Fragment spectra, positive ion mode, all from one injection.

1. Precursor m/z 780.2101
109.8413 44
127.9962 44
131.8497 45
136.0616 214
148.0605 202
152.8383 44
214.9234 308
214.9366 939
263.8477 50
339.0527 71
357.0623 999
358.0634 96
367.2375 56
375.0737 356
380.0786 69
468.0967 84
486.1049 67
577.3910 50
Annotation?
Small ions: 148.0605 C5H10NO4+, 136.0616 C5H6N5+.

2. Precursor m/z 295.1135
56.0502 204 C3H6N+
61.0113 98
74.0244 54 C2H4NO2+
74.0607 103 C3H8NO+
84.0449 84 C4H6NO+
97.0289 56 C5H5O2+
102.0554 999 C4H8NO2+
130.0500 71 C5H8NO3+
145.0320 62
148.0605 74 C5H10NO4+
163.0424 40
181.0822 63 C5H13N2O5+
207.0617 44 C6H11N2O6+ (C4H8O2 lost)
248.0284 46
249.0299 23
Which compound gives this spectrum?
C10H19N2O8+; most likely C10H18N2O8 as [M+H]+. No structure assigned. Likely class: Carboxylic acids and derivatives.

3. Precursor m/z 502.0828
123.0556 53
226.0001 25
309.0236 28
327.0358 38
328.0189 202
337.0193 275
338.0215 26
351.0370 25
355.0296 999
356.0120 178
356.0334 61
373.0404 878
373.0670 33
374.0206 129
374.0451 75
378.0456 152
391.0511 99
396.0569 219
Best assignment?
Precursor loses C5H7NO3 to 373.0404. Small ions: 123.0556 C6H7N2O+.
